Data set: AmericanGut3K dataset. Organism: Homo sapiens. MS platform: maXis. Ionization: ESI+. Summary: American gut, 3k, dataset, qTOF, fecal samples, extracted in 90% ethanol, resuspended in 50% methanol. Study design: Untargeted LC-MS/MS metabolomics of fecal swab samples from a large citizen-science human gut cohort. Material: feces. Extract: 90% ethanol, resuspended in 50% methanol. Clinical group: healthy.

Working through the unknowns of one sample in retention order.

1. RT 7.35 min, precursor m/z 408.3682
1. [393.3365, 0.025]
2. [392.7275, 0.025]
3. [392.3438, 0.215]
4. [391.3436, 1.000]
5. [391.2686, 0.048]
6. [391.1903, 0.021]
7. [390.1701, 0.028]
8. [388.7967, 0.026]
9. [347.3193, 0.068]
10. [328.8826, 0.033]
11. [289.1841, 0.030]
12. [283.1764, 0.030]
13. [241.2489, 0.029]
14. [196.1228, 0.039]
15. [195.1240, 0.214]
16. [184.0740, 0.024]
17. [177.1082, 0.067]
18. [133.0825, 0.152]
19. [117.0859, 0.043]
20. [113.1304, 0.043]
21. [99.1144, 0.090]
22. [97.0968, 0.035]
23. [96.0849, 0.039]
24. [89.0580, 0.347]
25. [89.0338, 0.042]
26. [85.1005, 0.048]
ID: Tentative composition C22H50NO5+. This scan alone may not settle the call.

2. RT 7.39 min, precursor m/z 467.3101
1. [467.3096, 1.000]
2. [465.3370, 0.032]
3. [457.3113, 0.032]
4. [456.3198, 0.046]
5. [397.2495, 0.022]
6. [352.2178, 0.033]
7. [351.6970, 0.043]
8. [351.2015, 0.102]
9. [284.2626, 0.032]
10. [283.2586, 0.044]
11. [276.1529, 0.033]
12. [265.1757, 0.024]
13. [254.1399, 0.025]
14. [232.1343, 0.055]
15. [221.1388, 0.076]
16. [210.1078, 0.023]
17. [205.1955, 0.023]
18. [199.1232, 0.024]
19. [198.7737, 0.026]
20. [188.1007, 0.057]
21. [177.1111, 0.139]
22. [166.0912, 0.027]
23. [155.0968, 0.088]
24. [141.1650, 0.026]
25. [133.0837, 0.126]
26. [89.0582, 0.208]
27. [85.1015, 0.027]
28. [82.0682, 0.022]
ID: Tentative composition C23H48O7P+. This scan alone may not settle the call.

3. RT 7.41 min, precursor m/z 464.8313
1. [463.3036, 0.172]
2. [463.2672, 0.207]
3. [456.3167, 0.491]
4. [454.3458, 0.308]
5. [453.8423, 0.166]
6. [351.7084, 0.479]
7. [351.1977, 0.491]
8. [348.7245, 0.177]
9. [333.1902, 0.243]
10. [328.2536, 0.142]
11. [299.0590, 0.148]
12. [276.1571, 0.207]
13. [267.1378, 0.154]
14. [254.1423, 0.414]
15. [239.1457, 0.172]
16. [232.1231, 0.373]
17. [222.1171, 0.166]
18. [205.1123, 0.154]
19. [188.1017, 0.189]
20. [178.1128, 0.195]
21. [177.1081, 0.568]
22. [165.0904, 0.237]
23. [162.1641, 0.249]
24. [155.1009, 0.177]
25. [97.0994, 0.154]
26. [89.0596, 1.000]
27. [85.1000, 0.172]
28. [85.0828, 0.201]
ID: Fragments with one fitting formula: 89.0596 C4H9O2+, 85.1000 C6H13+. Formula: undetermined. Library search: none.

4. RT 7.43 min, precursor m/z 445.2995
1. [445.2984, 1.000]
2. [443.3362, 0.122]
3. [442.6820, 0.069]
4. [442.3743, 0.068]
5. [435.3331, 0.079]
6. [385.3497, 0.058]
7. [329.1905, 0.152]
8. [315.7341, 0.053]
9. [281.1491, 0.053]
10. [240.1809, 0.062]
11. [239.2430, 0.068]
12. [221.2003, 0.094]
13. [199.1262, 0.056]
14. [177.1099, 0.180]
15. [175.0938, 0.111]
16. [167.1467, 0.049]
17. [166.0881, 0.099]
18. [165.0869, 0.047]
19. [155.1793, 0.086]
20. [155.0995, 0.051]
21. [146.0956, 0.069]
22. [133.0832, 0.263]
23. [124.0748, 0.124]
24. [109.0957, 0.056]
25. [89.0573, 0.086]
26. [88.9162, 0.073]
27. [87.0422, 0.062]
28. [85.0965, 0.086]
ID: Fragments with one fitting formula: 155.1793 C11H23+, 146.0956 C10H12N+. Formula: undetermined. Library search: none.

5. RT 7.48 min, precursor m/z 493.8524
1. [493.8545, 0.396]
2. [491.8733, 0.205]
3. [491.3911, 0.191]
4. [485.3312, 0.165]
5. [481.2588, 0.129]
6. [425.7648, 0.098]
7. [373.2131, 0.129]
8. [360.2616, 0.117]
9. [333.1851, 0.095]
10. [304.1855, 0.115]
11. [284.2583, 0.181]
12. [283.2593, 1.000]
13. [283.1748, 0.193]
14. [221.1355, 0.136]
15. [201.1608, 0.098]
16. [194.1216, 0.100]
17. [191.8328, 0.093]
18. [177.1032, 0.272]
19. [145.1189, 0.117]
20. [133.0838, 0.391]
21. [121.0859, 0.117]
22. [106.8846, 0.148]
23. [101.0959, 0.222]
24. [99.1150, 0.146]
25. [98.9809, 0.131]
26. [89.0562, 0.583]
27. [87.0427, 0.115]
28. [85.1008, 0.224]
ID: Fragments with one fitting formula: 121.0859 C5H13O3+, 85.1008 C6H13+. Formula: undetermined. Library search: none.

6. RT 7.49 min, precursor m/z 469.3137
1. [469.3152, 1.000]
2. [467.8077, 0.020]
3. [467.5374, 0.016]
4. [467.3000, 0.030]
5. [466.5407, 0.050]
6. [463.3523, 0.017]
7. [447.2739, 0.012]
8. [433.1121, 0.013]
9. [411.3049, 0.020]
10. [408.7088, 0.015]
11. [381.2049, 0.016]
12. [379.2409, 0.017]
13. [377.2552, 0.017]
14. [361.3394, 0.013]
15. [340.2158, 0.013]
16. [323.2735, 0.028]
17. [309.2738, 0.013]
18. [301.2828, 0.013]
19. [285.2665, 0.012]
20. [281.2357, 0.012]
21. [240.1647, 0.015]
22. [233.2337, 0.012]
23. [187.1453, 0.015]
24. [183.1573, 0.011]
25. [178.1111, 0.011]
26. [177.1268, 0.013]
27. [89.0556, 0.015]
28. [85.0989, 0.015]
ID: Tentative composition C26H45O7+. This scan alone may not settle the call.

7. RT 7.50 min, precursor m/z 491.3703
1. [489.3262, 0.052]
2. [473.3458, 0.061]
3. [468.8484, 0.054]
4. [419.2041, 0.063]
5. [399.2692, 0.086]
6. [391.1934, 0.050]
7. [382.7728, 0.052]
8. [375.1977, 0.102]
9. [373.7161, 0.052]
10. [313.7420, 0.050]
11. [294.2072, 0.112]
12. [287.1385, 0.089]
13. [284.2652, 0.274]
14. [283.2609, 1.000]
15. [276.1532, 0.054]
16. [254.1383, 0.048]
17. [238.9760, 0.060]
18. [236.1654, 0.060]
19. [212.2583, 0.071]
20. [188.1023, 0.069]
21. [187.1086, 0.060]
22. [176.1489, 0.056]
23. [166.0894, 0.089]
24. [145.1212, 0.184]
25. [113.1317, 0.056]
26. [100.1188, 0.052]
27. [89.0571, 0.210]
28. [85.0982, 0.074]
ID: Tentative composition C30H51O5+. This scan alone may not settle the call. Estimated probability 0.75.
Peak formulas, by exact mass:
- 113.1317 C8H17+
- 145.1212 C8H17O2+
- 283.2609 C18H35O2+

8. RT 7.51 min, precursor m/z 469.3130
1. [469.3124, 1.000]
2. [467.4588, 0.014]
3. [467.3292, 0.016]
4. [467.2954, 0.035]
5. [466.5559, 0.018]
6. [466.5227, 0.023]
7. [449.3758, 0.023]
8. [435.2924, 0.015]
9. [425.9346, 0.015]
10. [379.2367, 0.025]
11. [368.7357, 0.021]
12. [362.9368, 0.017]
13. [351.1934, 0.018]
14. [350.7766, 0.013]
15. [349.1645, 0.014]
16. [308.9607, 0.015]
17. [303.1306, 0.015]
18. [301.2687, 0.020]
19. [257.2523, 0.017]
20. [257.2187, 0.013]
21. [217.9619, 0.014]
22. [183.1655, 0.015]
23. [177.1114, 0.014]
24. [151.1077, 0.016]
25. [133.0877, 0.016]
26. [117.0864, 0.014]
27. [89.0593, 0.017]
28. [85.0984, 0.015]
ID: Tentative composition C26H45O7+. This scan alone may not settle the call.

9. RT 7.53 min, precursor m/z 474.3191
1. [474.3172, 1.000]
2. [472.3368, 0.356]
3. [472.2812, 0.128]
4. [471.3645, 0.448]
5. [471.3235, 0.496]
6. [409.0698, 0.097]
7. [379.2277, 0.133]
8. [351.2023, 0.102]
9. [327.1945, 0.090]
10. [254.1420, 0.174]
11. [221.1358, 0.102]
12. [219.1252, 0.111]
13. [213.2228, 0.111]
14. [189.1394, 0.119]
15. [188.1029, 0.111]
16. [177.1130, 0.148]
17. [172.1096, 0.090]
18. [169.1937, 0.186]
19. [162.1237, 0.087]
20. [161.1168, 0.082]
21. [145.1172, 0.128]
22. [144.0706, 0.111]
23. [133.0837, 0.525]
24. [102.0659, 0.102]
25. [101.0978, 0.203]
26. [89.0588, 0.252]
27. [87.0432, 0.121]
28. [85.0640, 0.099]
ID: Fragments with one fitting formula: 169.1937 C12H25+, 89.0588 C4H9O2+, 87.0432 C4H7O2+. Formula: undetermined. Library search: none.

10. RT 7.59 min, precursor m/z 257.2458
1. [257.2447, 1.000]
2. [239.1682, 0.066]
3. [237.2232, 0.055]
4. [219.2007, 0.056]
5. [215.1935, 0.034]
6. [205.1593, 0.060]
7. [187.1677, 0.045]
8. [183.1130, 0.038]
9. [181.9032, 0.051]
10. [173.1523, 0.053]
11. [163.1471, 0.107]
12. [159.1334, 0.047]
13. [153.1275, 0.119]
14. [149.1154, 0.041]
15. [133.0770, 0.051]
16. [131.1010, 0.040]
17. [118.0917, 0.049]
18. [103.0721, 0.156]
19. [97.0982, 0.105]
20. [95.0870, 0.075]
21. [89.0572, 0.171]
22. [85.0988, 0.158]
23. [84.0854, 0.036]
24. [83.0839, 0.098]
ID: Formula: undetermined. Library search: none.

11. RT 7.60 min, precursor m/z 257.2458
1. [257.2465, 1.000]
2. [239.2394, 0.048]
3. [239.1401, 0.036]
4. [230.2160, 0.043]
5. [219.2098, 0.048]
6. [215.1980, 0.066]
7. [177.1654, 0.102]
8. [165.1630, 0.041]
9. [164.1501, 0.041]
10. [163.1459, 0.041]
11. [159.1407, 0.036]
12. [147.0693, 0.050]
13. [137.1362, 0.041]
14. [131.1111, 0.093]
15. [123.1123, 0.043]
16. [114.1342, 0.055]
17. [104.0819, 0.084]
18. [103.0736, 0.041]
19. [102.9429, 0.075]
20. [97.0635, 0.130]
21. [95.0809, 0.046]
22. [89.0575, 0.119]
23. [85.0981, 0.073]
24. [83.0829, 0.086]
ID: Composition C16H33O2+; not identified further. This scan alone may not settle the call.

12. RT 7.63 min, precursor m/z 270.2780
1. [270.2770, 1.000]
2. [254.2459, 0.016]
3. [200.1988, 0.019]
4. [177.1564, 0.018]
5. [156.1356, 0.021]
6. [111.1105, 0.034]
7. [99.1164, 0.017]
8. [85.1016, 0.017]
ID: Composition C17H36NO+; not identified further. This scan alone may not settle the call.

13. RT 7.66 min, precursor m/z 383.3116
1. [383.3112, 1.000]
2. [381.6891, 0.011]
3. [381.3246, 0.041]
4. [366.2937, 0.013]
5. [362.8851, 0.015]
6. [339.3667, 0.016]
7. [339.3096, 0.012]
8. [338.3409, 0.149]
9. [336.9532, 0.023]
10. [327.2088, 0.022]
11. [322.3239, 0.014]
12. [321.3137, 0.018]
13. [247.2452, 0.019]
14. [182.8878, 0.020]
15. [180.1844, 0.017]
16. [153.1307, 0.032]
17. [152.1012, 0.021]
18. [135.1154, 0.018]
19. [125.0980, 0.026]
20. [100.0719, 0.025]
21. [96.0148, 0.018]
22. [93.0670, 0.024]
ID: Tentative composition C21H44NaO4+. This ion alone may not settle the call.

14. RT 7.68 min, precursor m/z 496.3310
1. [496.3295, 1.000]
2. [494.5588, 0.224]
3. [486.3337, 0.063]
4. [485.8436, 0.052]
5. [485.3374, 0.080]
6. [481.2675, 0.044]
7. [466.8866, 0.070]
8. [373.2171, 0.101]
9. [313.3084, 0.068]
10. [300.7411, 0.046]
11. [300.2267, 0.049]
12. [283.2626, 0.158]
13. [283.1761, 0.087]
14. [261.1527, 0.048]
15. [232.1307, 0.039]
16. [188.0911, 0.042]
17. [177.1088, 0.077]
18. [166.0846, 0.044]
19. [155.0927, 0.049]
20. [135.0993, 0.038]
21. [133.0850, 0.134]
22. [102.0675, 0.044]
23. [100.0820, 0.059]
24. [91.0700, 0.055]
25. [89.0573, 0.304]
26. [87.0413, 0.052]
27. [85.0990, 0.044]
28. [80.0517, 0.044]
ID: Formula: undetermined. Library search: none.

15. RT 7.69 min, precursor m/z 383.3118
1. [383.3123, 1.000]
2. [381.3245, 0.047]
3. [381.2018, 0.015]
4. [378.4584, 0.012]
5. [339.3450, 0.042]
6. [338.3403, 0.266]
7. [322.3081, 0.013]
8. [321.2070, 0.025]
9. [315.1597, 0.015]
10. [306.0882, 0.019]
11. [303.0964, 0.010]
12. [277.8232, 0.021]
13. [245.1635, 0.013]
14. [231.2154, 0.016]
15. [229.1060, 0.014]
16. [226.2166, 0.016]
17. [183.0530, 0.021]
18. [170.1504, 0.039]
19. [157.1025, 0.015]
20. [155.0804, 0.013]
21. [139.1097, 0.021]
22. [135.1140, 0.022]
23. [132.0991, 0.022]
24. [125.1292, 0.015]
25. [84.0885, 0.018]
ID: Tentative composition C21H44NaO4+. This ion alone may not settle the call.

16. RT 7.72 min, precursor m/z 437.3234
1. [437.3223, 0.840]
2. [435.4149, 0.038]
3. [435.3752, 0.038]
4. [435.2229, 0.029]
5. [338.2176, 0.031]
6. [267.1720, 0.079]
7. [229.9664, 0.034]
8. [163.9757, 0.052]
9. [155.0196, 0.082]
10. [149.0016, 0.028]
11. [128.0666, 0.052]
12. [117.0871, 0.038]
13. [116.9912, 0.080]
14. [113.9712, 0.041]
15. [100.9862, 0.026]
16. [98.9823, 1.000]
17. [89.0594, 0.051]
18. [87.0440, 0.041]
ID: Tentative composition C24H46NaO5+. This ion alone may not settle the call. Much of the strong signal is not assigned to this ion.

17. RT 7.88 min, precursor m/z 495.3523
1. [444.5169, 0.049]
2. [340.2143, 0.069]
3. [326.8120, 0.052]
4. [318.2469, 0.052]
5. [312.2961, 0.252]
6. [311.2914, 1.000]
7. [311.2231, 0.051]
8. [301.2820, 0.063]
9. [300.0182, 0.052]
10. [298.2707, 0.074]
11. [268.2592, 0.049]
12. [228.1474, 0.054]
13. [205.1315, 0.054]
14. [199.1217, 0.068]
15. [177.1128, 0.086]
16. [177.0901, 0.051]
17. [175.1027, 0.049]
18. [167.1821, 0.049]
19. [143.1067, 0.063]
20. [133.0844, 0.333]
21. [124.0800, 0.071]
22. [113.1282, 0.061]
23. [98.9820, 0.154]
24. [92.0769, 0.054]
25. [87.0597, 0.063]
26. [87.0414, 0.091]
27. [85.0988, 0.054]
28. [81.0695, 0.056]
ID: Tentative composition C24H52N2O6P+. This scan alone may not settle the call.

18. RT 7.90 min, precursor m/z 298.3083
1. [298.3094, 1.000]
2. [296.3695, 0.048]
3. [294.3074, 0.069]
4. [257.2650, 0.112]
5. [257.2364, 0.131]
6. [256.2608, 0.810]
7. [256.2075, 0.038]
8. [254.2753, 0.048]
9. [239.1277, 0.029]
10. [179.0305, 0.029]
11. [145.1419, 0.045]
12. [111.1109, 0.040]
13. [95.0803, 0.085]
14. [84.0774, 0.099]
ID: Composition C19H40NO+; not identified further. This scan alone may not settle the call.

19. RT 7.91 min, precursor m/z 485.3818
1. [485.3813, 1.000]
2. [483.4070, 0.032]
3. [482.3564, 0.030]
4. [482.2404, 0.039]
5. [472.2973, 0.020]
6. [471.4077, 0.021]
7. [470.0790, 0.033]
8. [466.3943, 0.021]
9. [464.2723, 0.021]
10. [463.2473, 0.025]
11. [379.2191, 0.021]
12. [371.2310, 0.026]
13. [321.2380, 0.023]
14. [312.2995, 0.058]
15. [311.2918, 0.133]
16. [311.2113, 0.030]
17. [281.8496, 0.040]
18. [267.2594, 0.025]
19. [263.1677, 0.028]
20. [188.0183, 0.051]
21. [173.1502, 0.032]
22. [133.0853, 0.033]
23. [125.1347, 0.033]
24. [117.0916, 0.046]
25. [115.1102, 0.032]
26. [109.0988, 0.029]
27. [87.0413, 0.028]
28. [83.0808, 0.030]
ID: Tentative composition C28H53O6+. This scan alone may not settle the call.
